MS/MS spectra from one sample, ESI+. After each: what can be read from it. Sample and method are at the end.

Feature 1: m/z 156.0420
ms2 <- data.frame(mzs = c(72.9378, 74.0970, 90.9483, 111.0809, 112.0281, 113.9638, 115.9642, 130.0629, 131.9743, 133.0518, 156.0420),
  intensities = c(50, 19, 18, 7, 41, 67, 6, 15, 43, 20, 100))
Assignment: No confident match or formula. Eluted at 1.8 min.

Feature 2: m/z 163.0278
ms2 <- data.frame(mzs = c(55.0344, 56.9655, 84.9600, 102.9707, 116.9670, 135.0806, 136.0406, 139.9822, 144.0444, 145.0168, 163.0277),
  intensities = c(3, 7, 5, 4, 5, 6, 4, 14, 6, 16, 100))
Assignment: Reads as inorganic or metal-containing ion. Eluted at 1.1 min.

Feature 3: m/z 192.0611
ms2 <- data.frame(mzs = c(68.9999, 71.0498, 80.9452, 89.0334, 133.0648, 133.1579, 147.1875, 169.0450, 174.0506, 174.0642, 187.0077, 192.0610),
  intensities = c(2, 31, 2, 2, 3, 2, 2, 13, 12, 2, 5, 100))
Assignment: Precursor loses H2O to 174.0506. Eluted at 1.1 min.

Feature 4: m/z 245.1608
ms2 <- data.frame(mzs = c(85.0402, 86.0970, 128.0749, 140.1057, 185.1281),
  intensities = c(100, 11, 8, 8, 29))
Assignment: Tentative composition C10H21N4O3+. Eluted at 1.9 min.
Peak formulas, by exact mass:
- 85.0402 C3H5N2O+
- 86.0970 C5H12N+
- 185.1281 C9H17N2O2+ loss of CH4N2O

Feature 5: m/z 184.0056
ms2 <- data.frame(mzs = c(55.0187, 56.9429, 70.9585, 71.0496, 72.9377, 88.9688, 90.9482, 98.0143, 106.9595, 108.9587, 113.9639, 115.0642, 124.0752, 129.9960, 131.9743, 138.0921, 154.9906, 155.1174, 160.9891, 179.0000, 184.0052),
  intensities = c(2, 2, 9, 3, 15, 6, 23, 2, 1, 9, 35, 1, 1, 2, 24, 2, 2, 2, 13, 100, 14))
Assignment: Reads as inorganic or metal-containing ion. Eluted at 1.1 min.

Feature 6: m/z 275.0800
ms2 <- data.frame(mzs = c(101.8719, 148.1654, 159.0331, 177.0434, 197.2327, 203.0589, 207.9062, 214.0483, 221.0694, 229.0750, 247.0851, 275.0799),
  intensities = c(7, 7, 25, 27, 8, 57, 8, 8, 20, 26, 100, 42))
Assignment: Reads as metal adduct ion. Eluted at 1.7 min.

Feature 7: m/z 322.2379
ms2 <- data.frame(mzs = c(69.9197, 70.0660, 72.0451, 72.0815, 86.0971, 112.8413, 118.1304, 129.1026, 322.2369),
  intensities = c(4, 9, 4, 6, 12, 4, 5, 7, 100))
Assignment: Tentative composition C19H32NO3+. Eluted at 2.0 min.
Peak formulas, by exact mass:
- 70.0660 C4H8N+
- 72.0451 C3H6NO+
- 72.0815 C4H10N+
- 86.0971 C5H12N+
- 322.2369 C19H32NO3+ (precursor)
Structure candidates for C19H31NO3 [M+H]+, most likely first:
- 17% CCN(CC)CC1C(=O)OC2C1CCC(C)=CCCC1(C)OC21
- 12% CCCN(C)CC1C(=O)OC2C1CCC(C)=CCCC1(C)OC21
- 6% CC1=CCCC2(C)OC2C2OC(=O)C(CN(C)C(C)C)C2CC1
- 65% something else

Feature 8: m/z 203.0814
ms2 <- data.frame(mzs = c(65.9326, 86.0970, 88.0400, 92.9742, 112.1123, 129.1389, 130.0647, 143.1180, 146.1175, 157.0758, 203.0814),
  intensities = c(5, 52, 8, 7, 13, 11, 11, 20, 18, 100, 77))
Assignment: Likely formula C11H10N2O2 ([M+H]+, ion C11H11N2O2+). Eluted at 1.9 min.

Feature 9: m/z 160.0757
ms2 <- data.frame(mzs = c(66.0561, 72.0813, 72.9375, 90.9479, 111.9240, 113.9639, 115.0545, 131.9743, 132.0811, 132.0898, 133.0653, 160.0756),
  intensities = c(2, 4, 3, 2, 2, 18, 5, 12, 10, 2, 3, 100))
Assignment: Composition C10H10NO+; not identified further. Eluted at 1.8 min.

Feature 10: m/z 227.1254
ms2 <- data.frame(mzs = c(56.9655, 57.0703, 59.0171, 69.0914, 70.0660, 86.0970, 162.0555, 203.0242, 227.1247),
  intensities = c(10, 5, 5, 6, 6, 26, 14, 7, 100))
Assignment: Low-mass fragments fit 86.0970 C5H12N+, 57.0703 C4H9+. Eluted at 1.5 min.

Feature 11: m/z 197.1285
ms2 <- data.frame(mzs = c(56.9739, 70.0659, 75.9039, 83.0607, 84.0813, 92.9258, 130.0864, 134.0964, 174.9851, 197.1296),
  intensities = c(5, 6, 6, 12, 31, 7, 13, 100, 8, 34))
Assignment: Likely alpha-Amino-1H-pyrrole-1-hexanoic acid, NC(CCCCn1cccc1)C(=O)O (C10H16N2O2, [M+H]+). Class: Carboxylic acids and derivatives. Eluted at 1.3 min.
Peak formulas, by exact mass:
- 70.0659 C4H8N+
- 83.0607 C4H7N2+
- 84.0813 C5H10N+
- 130.0864 C6H12NO2+ from *CCCCC(N)C(=O)O
- 134.0964 C9H12N+ loss of CH5NO2
- 197.1296 C10H17N2O2+ (precursor)
Structure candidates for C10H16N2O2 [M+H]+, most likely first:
- 71% alpha-Amino-1H-pyrrole-1-hexanoic acid, NC(CCCCn1cccc1)C(=O)O
- 29% something else

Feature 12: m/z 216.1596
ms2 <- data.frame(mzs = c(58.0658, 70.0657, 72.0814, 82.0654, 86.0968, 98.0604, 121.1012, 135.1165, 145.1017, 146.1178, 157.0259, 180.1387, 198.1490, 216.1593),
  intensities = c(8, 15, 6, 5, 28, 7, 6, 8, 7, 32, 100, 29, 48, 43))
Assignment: Tentative composition C11H22NO3+. Eluted at 2.1 min.
Peak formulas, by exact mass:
- 58.0658 C3H8N+
- 70.0657 C4H8N+
- 72.0814 C4H10N+
- 82.0654 C5H8N+
- 86.0968 C5H12N+
- 98.0604 C5H8NO+
- 121.1012 C9H13+ loss of C2H9NO3
- 135.1165 C10H15+ loss of CH7NO3
- 145.1017 C11H13+ loss of H9NO3
- 146.1178 C7H16NO2+ loss of C4H6O
- 180.1387 C11H18NO+ loss of 2 H2O
- 198.1490 C11H20NO2+ loss of H2O
- 216.1593 C11H22NO3+ (precursor)
Structure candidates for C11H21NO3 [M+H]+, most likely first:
- 7% 4-amino-5-oxoundecanoic acid, CCCCCCC(=O)C(N)CCC(=O)O
- 3% 4-amino-5-cyclohexyl-3-hydroxypentanoic acid, NC(CC1CCCCC1)C(O)CC(=O)O
- 90% something else

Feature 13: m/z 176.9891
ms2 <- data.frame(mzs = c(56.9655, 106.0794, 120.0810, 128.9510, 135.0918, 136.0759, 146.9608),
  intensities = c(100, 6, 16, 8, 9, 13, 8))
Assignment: Reads as inorganic or metal-containing ion. Eluted at 1.0 min.

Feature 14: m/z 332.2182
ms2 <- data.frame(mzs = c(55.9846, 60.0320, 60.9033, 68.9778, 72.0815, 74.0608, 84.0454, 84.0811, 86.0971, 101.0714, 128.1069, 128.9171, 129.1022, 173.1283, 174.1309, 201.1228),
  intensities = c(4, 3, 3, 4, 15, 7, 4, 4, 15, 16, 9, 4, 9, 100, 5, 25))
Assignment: Likely formula C15H29N3O5 ([M+H]+, ion C15H30N3O5+). Eluted at 2.0 min.
Peak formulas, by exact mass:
- 72.0815 C4H10N+
- 74.0608 C3H8NO+
- 84.0454 C4H6NO+
- 84.0811 C5H10N+
- 86.0971 C5H12N+
- 101.0714 C4H9N2O+
- 128.1069 C7H14NO+
- 129.1022 C6H13N2O+
- 173.1283 C8H17N2O2+
- 201.1228 C9H17N2O3+
Structure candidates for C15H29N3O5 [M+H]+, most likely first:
- 21% Thr-Val-Leu, CC(C)CC(NC(=O)C(NC(=O)C(N)C(C)O)C(C)C)C(=O)O
- 9% Thr-Val-Ile, CCC(C)C(NC(=O)C(NC(=O)C(N)C(C)O)C(C)C)C(=O)O
- 70% something else

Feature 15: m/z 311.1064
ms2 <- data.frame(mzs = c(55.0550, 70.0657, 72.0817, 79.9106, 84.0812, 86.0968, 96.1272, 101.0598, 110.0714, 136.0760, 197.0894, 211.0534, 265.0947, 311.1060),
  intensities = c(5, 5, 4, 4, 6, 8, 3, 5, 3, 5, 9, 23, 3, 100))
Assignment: Low-mass fragments fit 136.0760 C8H10NO+, 110.0714 C5H8N3+, 101.0598 C5H9O2+, 86.0968 C5H12N+, 84.0812 C5H10N+, 70.0657 C4H8N+. Eluted at 2.1 min.

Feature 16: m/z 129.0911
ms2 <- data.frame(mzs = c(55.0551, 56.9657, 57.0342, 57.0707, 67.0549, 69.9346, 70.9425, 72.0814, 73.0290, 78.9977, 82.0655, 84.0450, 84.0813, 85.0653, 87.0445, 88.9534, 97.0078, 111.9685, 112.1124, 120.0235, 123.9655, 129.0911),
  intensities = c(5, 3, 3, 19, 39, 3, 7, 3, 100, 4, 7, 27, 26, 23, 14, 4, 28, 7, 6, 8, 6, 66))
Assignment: Precursor loses C3H6 to 87.0445, C4H8 to 73.0290. Low-mass fragments fit 87.0445 C4H7O2+, 85.0653 C5H9O+, 84.0813 C5H10N+, 84.0450 C4H6NO+, 82.0655 C5H8N+, 73.0290 C3H5O2+, 67.0549 C5H7+. Eluted at 1.7 min.

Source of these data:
Sample origin: Rattus norvegicus
Acquired on: Q Exactive
Run details: extract: methanol-water methanol-water (1:1); latitude and longitude as deposited: 42.06 N, 87.67 W; material: feces; strain: Sprague Dawley; time: time point 2; method: C18 reverse phase, positive mode, Q Exactive; treatment: control diet
Study: ONR Primary - Stool and Plasma
MassIVE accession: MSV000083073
